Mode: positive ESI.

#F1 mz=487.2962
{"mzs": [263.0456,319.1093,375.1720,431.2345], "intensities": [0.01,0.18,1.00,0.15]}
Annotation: [M+H]+ of C29H43O4P; best candidate, uncertain: CC(C)(C)c1cc2c(c(C(C)(C)C)c1)OP(=O)(O)Oc1c(cc(C(C)(C)C)cc1C(C)(C)C)C2. Likely class: Organic phosphoric acids and derivatives. Estimated probability 0.54. RT 6.3 min.
Structure candidates for C29H43O4P [M+H]+, most likely first: CC(C)(C)c1cc2c(c(C(C)(C)C)c1)OP(=O)(O)Oc1c(cc(C(C)(C)C)cc1C(C)(C)C)C2 (0.54); CC(C)(C)c1ccc2c(C(C)(C)C)c1Cc1c(C(C)(C)C)ccc(c1C(C)(C)C)OP(=O)(O)O2 (0.04); COP1(=O)Oc2c(cc(C(C)(C)C)cc2C(C)(C)C)-c2cc(C(C)(C)C)cc(C(C)(C)C)c2O1 (0.04); CC(C)(C)c1cc2c(c(C(C)(C)C)c1)Cc1c(cc(C(C)(C)C)cc1C(C)(C)C)OP(=O)(O)O2 (0.04); not listed (0.34)
Annotated peaks: 319.1093 = C17H20O4P+; 375.1720 = C21H28O4P+; 431.2345 = C25H36O4P+ (C4H8 lost)

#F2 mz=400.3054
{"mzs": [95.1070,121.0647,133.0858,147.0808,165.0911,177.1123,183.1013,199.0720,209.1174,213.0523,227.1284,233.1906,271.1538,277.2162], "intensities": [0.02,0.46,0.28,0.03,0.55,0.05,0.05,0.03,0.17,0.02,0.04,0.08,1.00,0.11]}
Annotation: [M+NH4]+ of C22H38O5; best candidate, uncertain: Triton X-45(n=4), CC(C)(C)CC(C)(C)c1ccc(OCCOCCOCCOCCO)cc1. Estimated probability 0.64. RT 6.2 min.
Structure candidates for C22H38O5 [M+NH4]+, most likely first: Triton X-45(n=4), CC(C)(C)CC(C)(C)c1ccc(OCCOCCOCCOCCO)cc1 (0.64); CCCCCC(C)(C)c1ccc(OCCOCCOCCOCCO)cc1 (0.04); not listed (0.32)
Annotated peaks: 121.0647 = C8H9O+; 165.0911 = C10H13O2+; 183.1013 = C10H15O3+; 209.1174 = C12H17O3+; 271.1538 = C14H23O5+

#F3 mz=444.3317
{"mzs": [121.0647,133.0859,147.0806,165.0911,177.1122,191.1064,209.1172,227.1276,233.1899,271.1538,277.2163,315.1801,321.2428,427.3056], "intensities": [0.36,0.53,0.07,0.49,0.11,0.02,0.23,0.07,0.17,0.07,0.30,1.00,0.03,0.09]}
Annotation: [M+NH4]+ of C24H42O6, probably CC(C)(C)CC(C)(C)c1ccc(OCCOCCOCCOCCOCCO)cc1. Likely class: Benzene and substituted derivatives. Estimated probability 0.71. RT 6.2 min.
Structure candidates for C24H42O6 [M+NH4]+, most likely first: CC(C)(C)CC(C)(C)c1ccc(OCCOCCOCCOCCOCCO)cc1 (0.71); CCCCCC(C)(C)c1ccc(OCCOCCOCCOCCOCCO)cc1 (0.04); not listed (0.25)
Annotated peaks: 121.0647 = C8H9O+; 147.0806 = C10H11O+; 165.0911 = C10H13O2+; 209.1172 = C12H17O3+; 227.1276 = C12H19O4+; 233.1899 = C16H25O+ (*CCOc1ccc(C(C)(C)CC(C)(C)C)cc1); 271.1538 = C14H23O5+; 315.1801 = C16H27O6+ (*c1ccc(OCCOCCOCCOCCOCCO)cc1); 427.3056 = C24H43O6+ (NH3 lost)

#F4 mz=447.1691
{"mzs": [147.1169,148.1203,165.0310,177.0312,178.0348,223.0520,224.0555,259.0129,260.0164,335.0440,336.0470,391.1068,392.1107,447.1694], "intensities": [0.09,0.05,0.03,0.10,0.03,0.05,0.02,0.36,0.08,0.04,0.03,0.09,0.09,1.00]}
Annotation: Precursor loses C4H8 to 391.1068. Small ions: 147.1169 C11H15+. RT 6.7 min.

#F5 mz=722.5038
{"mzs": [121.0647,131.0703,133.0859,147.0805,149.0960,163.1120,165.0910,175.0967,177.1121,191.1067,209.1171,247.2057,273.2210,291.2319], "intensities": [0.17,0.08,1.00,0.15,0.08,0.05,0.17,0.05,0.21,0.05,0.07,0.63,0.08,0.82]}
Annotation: Tentatively CCCCCCCCCc1ccc(OCCOCCOCCOCCOCCOCCOCCOCCOCCOCCOCCO)cc1 or a related isomer (C37H68O12, [M+NH4]+). Likely class: Phenol ethers. Estimated probability 0.53. RT 6.4 min.
Structure candidates for C37H68O12 [M+NH4]+, most likely first: CCCCCCCCCc1ccc(OCCOCCOCCOCCOCCOCCOCCOCCOCCOCCOCCO)cc1 (0.39); CCCCCCC(C)(C)c1ccc(OCCOCCOCCOCCOCCOCCOCCOCCOCCOCCOCCO)cc1 (0.05); CCC(C)CCC(CC)c1ccc(OCCOCCOCCOCCOCCOCCOCCOCCOCCOCCOCCO)cc1 (0.05); CCCCCC(C)(CC)c1ccc(OCCOCCOCCOCCOCCOCCOCCOCCOCCOCCOCCO)cc1 (0.04); not listed (0.47)
Annotated peaks: 121.0647 = C8H9O+; 131.0703 = C6H11O3+; 133.0859 = C6H13O3+; 147.0805 = C10H11O+; 149.0960 = C10H13O+; 163.1120 = C11H15O+; 165.0910 = C10H13O2+; 175.0967 = C8H15O4+; 177.1121 = C8H17O4+; 191.1067 = C12H15O2+; 209.1171 = C12H17O3+; 247.2057 = C17H27O+; 273.2210 = C19H29O+; 291.2319 = C19H31O2+

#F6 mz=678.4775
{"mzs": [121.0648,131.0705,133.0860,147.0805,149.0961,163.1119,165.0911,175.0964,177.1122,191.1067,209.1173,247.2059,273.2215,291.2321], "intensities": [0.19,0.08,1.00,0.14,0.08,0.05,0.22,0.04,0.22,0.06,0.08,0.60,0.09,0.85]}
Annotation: Tentatively CCCCCCCCCc1ccc(OCCOCCOCCOCCOCCOCCOCCOCCOCCOCCO)cc1 or a related isomer (C35H64O11, [M+NH4]+). Likely class: Phenol ethers. Estimated probability 0.53. RT 6.4 min.
Structure candidates for C35H64O11 [M+NH4]+, most likely first: CCCCCCCCCc1ccc(OCCOCCOCCOCCOCCOCCOCCOCCOCCOCCO)cc1 (0.34); CC(C)CC(C)CC(C)c1ccc(OCCOCCOCCOCCOCCOCCOCCOCCOCCOCCO)cc1 (0.06); CCC(C)CCC(CC)c1ccc(OCCOCCOCCOCCOCCOCCOCCOCCOCCOCCO)cc1 (0.06); CCCCCCC(C)(C)c1ccc(OCCOCCOCCOCCOCCOCCOCCOCCOCCOCCO)cc1 (0.04); CC(C)CCCCCCc1ccc(OCCOCCOCCOCCOCCOCCOCCOCCOCCOCCO)cc1 (0.03); not listed (0.47)
Annotated peaks: 121.0648 = C8H9O+; 131.0705 = C6H11O3+; 133.0860 = C6H13O3+; 147.0805 = C10H11O+; 149.0961 = C10H13O+; 163.1119 = C11H15O+; 165.0911 = C10H13O2+; 175.0964 = C8H15O4+; 177.1122 = C8H17O4+; 191.1067 = C12H15O2+; 209.1173 = C12H17O3+; 247.2059 = C17H27O+; 273.2215 = C19H29O+; 291.2321 = C19H31O2+

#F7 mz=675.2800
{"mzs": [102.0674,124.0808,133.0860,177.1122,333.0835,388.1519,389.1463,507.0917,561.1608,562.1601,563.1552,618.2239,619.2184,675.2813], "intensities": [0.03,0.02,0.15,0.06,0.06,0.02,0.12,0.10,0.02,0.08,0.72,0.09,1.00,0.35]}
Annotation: Precursor loses C4H8 to 619.2184. Small ions: 133.0860 C6H13O3+. RT 7.0 min.

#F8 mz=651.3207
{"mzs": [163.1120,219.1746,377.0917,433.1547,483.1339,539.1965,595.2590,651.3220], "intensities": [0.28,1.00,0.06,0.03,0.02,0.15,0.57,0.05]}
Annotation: Precursor loses C4H8 to 595.2590. Tentative formulas, best first: C30H51O15+, score 0.87. If right, neutral C30H50O15, [M+H]+. If C30H51O15+: main product ions: 595.2590 C26H43O15+, 539.1965 C22H35O15+, 377.0917 C11H21O14+, 219.1746 C15H23O+, 163.1120 C11H15O+. RT 7.2 min.

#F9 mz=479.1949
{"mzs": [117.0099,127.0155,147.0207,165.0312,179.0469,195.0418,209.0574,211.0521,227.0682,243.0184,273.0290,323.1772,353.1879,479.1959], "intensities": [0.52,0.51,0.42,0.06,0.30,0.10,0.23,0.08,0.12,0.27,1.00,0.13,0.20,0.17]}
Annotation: C21H37O8P2+; most likely C21H36O8P2 as [M+H]+. No structure assigned. Estimated probability 0.81. RT 6.6 min.
Structure candidates for C21H36O8P2 [M+H]+, most likely first: COP(=O)(OC)OCC1(CO)COP(Oc2ccc(C(C)(C)C)cc2C(C)(C)C)OC1 (in silico) (0.13); not listed (0.87)
Annotated peaks: 127.0155 = C2H8O4P+; 147.0207 = C5H8O3P+; 165.0312 = C5H10O4P+; 179.0469 = C6H12O4P+; 195.0418 = C6H12O5P+; 209.0574 = C7H14O5P+; 211.0521 = C10H12O3P+; 243.0184 = C6H13O6P2+; 273.0290 = C7H15O7P2+; 323.1772 = C18H28O3P+; 353.1879 = C19H30O4P+; 479.1959 = C21H37O8P2+ precursor

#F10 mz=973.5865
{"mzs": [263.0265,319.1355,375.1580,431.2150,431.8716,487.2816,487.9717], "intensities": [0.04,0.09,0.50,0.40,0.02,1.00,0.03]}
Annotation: Best ion formula, uncertain: C58H87O8P2+. This scan alone may not settle the call. RT 5.9 min.

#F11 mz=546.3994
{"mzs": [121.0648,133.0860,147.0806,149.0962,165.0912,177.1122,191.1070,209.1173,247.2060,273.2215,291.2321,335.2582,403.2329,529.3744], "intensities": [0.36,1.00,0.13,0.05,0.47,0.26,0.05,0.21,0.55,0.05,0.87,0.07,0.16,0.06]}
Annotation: Tentatively CCCCCCCCCc1ccc(OCCOCCOCCOCCOCCOCCOCCO)cc1 or a related isomer (C29H52O8, [M+NH4]+). Estimated probability 0.51. RT 6.6 min.
Structure candidates for C29H52O8 [M+NH4]+, most likely first: CCCCCCCCCc1ccc(OCCOCCOCCOCCOCCOCCOCCO)cc1 (0.21); CCCCCCC(C)(C)c1ccc(OCCOCCOCCOCCOCCOCCOCCO)cc1 (0.17); not listed (0.62)
Annotated peaks: 121.0648 = C8H9O+; 147.0806 = C10H11O+; 149.0962 = C10H13O+; 165.0912 = C10H13O2+; 191.1070 = C12H15O2+; 209.1173 = C12H17O3+; 247.2060 = C17H27O+; 273.2215 = C19H29O+; 291.2321 = C19H31O2+; 403.2329 = C20H35O8+; 529.3744 = C29H53O8+ (NH3 lost)

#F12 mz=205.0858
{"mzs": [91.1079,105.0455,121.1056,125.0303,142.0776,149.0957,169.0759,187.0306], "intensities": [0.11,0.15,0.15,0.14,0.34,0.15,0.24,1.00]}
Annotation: Best ion formula, uncertain: C12H13O3+. This scan alone may not settle the call. RT 7.6 min.

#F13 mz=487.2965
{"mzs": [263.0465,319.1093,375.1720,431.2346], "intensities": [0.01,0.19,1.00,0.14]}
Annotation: [M+H]+ of C29H43O4P; best candidate, uncertain: CC(C)(C)c1cc2c(c(C(C)(C)C)c1)OP(=O)(O)Oc1c(cc(C(C)(C)C)cc1C(C)(C)C)C2. Likely class: Organic phosphoric acids and derivatives. Estimated probability 0.54. RT 5.6 min.
Structure candidates for C29H43O4P [M+H]+, most likely first: CC(C)(C)c1cc2c(c(C(C)(C)C)c1)OP(=O)(O)Oc1c(cc(C(C)(C)C)cc1C(C)(C)C)C2 (0.54); CC(C)(C)c1ccc2c(C(C)(C)C)c1Cc1c(C(C)(C)C)ccc(c1C(C)(C)C)OP(=O)(O)O2 (0.04); COP1(=O)Oc2c(cc(C(C)(C)C)cc2C(C)(C)C)-c2cc(C(C)(C)C)cc(C(C)(C)C)c2O1 (0.04); CC(C)(C)c1cc2c(c(C(C)(C)C)c1)Cc1c(cc(C(C)(C)C)cc1C(C)(C)C)OP(=O)(O)O2 (0.04); not listed (0.34)
Annotated peaks: 319.1093 = C17H20O4P+; 375.1720 = C21H28O4P+; 431.2346 = C25H36O4P+ (C4H8 lost)

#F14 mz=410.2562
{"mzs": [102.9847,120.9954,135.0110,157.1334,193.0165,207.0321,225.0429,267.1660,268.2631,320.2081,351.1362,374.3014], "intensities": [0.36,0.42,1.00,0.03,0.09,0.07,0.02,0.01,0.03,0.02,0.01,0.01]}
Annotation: Best ion formula, uncertain: C19H40NO6S+. Estimated probability 0.66. RT 7.4 min.
Structure candidates for C19H36O6S [M+NH4]+, most likely first: CCCCCCCCCCCCOC(=O)CCS(=O)(=O)CCC(=O)OC (in silico) (0.15); not listed (0.85)
Annotated peaks: 102.9847 = C3H3O2S+; 120.9954 = C3H5O3S+; 135.0110 = C4H7O3S+; 193.0165 = C6H9O5S+; 207.0321 = C7H11O5S+

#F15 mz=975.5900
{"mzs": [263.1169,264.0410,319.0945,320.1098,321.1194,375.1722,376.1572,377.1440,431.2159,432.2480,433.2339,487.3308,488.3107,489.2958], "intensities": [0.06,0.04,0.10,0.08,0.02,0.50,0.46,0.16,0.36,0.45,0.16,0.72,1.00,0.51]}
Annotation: Best ion formula, uncertain: C58H87O8P2+. The selected precursor is its M+2 isotope peak. RT 6.1 min.

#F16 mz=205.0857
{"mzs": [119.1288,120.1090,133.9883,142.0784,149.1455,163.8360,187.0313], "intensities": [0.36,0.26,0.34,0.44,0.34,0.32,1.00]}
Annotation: Best ion formula, uncertain: C12H13O3+. This scan alone may not settle the call. RT 6.7 min.

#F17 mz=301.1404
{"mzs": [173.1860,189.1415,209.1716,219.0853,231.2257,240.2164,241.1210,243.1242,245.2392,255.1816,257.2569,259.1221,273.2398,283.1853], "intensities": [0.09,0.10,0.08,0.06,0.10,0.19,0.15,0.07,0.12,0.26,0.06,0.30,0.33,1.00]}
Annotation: Ion formula C16H22NaO4+; adduct and structure open. Another ion of the same compound would help confirm this. RT 6.9 min.

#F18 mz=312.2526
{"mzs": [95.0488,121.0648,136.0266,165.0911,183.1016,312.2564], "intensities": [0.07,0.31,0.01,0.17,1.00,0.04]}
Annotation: [M+NH4]+ of C18H30O3; best candidate, uncertain: NP-40, CC(C)(C)CC(C)(C)c1ccc(OCCOCCO)cc1. Estimated probability 0.50. RT 6.5 min.
Structure candidates for C18H30O3 [M+NH4]+, most likely first: NP-40, CC(C)(C)CC(C)(C)c1ccc(OCCOCCO)cc1 (0.50); not listed (0.50)
Annotated peaks: 95.0488 = C6H7O+; 121.0648 = C8H9O+; 165.0911 = C10H13O2+; 183.1016 = C10H15O3+; 312.2564 = C18H34NO3+ precursor

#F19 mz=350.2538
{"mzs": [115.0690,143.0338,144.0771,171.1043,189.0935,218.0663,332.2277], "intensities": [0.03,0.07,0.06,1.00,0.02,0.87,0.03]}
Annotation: Small ions: 144.0771 C5H10N3O2+, 143.0338 C6H7O4+. RT 7.3 min.

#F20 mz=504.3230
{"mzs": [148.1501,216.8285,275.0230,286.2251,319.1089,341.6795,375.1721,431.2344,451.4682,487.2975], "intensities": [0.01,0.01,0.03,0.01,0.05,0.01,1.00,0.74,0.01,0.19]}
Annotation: Best ion formula, uncertain: C29H47NO4P+. Estimated probability 0.59. RT 6.3 min.
Structure candidates for C29H43O4P [M+NH4]+, most likely first: CC(C)(C)c1cc2c(c(C(C)(C)C)c1)OP(=O)(O)Oc1c(cc(C(C)(C)C)cc1C(C)(C)C)C2 (0.47); not listed (0.53)
Annotated peaks: 319.1089 = C17H20O4P+; 375.1721 = C21H28O4P+; 431.2344 = C25H36O4P+ (C4H11N lost); 487.2975 = C29H44O4P+ (NH3 lost)

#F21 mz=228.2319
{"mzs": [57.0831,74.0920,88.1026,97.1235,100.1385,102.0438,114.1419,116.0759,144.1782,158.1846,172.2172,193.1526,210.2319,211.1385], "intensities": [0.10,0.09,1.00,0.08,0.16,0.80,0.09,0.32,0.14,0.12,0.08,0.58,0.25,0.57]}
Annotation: Best ion formula, uncertain: C14H30NO+. Some main peaks are unassigned, so the spectrum may be mixed. RT 7.5 min.

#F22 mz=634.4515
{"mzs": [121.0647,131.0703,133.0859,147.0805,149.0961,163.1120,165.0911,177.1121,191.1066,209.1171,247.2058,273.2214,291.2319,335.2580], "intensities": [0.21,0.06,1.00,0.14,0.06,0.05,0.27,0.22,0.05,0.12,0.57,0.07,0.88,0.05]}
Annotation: [M+NH4]+ of C33H60O10; best candidate, uncertain: Nonoxynol-9, CCCCCCCCCc1ccc(OCCOCCOCCOCCOCCOCCOCCOCCOCCO)cc1. Likely class: Phenol ethers. Estimated probability 0.52. RT 6.5 min.
Structure candidates for C33H60O10 [M+NH4]+, most likely first: Nonoxynol-9, CCCCCCCCCc1ccc(OCCOCCOCCOCCOCCOCCOCCOCCOCCO)cc1 (0.52); CCC(C)CCC(CC)c1ccc(OCCOCCOCCOCCOCCOCCOCCOCCOCCO)cc1 (0.07); CCC(C)CC(C)(CC)c1ccc(OCCOCCOCCOCCOCCOCCOCCOCCOCCO)cc1 (0.06); CCCCCCC(C)(C)c1ccc(OCCOCCOCCOCCOCCOCCOCCOCCOCCO)cc1 (0.05); not listed (0.30)
Annotated peaks: 121.0647 = C8H9O+; 131.0703 = C6H11O3+; 133.0859 = C6H13O3+; 147.0805 = C10H11O+; 149.0961 = C10H13O+; 163.1120 = C11H15O+; 165.0911 = C10H13O2+; 177.1121 = C8H17O4+; 191.1066 = C12H15O2+; 209.1171 = C12H17O3+; 247.2058 = C17H27O+; 273.2214 = C19H29O+; 291.2319 = C19H31O2+; 335.2580 = C21H35O3+

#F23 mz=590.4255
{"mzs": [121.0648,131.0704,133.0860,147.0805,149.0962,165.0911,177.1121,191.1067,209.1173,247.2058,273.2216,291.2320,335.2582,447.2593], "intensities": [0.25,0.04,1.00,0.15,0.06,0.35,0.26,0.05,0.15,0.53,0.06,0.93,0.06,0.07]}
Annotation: Tentatively CCCCCCCCCc1ccc(OCCOCCOCCOCCOCCOCCOCCOCCO)cc1 or a related isomer (C31H56O9, [M+NH4]+). Estimated probability 0.52. RT 6.5 min.
Structure candidates for C31H56O9 [M+NH4]+, most likely first: CCCCCCCCCc1ccc(OCCOCCOCCOCCOCCOCCOCCOCCO)cc1 (0.32); CCCCCCC(C)(C)c1ccc(OCCOCCOCCOCCOCCOCCOCCOCCO)cc1 (0.06); CCC(C)CCC(CC)c1ccc(OCCOCCOCCOCCOCCOCCOCCOCCO)cc1 (0.04); CCCCC(CCCC)c1ccc(OCCOCCOCCOCCOCCOCCOCCOCCO)cc1 (0.04); CCCCCC(C)(CC)c1ccc(OCCOCCOCCOCCOCCOCCOCCOCCO)cc1 (0.03); not listed (0.51)
Annotated peaks: 121.0648 = C8H9O+; 131.0704 = C6H11O3+; 147.0805 = C10H11O+; 149.0962 = C10H13O+; 165.0911 = C10H13O2+; 191.1067 = C12H15O2+; 209.1173 = C12H17O3+; 247.2058 = C17H27O+; 273.2216 = C19H29O+; 291.2320 = C19H31O2+; 447.2593 = C22H39O9+

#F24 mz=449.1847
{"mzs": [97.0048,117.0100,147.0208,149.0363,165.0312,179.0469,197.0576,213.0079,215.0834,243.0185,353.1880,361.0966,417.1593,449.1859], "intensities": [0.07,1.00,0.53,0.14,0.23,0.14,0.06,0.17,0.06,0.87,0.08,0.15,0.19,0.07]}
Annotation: Best ion formula, uncertain: C20H35O7P2+. Estimated probability 0.58. RT 6.4 min.
Annotated peaks: 97.0048 = CH6O3P+; 147.0208 = C5H8O3P+; 149.0363 = C5H10O3P+; 165.0312 = C5H10O4P+; 179.0469 = C6H12O4P+; 213.0079 = C5H11O5P2+; 215.0834 = C10H16O3P+; 243.0185 = C6H13O6P2+; 353.1880 = C19H30O4P+ (CH5O3P lost); 361.0966 = C15H23O6P2+ (C5H12O lost); 417.1593 = C19H31O6P2+ (CH4O lost); 449.1859 = C20H35O7P2+ precursor

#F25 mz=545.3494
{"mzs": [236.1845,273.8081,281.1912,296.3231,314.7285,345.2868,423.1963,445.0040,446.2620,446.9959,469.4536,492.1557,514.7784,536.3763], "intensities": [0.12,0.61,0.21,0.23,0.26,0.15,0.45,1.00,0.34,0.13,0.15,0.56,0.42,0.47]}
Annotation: Best ion formula, uncertain: C31H50N2O4P+. Another ion of the same compound would help confirm this. Some main peaks are unassigned, so the spectrum may be mixed. RT 5.6 min.

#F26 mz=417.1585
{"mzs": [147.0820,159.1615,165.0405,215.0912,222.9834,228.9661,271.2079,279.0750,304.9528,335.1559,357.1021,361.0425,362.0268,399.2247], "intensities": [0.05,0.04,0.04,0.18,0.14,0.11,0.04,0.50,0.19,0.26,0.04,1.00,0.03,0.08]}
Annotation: Best ion formula, uncertain: C19H31O6P2+. This scan alone may not settle the call. Some main peaks are unassigned, so the spectrum may be mixed. RT 6.6 min.

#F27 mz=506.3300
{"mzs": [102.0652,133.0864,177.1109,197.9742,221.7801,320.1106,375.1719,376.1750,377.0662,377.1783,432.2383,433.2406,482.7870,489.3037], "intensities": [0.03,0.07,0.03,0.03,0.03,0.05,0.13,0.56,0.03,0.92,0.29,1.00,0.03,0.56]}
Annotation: Best ion formula, uncertain: C29H47NO4P+. The selected precursor is its M+2 isotope peak. RT 5.9 min.

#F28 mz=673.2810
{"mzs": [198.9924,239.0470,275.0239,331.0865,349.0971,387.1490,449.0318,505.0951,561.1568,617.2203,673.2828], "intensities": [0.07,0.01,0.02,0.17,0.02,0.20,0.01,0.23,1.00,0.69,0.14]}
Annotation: Precursor loses C4H8 to 617.2203. Tentative formulas, best first: C33H46NaO13+, score 0.24. RT 6.8 min.

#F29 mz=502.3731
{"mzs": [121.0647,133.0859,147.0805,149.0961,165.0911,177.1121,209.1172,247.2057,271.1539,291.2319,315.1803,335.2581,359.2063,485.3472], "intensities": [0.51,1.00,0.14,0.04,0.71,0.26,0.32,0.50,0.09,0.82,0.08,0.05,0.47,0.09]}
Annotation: Tentatively CCCCCCCCCc1ccc(OCCOCCOCCOCCOCCOCCO)cc1 or a related isomer (C27H48O7, [M+NH4]+). Likely class: Benzene and substituted derivatives. Estimated probability 0.52. RT 6.7 min.
Structure candidates for C27H48O7 [M+NH4]+, most likely first: CCCCCCCCCc1ccc(OCCOCCOCCOCCOCCOCCO)cc1 (0.37); CCCCCCC(C)(C)c1ccc(OCCOCCOCCOCCOCCOCCO)cc1 (0.29); CCC(C)CCC(CC)c1ccc(OCCOCCOCCOCCOCCOCCO)cc1 (0.04); not listed (0.30)
Annotated peaks: 121.0647 = C8H9O+; 147.0805 = C10H11O+; 149.0961 = C10H13O+; 165.0911 = C10H13O2+; 209.1172 = C12H17O3+; 247.2057 = C17H27O+; 271.1539 = C14H23O5+; 315.1803 = C16H27O6+; 359.2063 = C18H31O7+; 485.3472 = C27H49O7+ (NH3 lost)

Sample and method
Acquired on: LTQ Velos ETD
Sample: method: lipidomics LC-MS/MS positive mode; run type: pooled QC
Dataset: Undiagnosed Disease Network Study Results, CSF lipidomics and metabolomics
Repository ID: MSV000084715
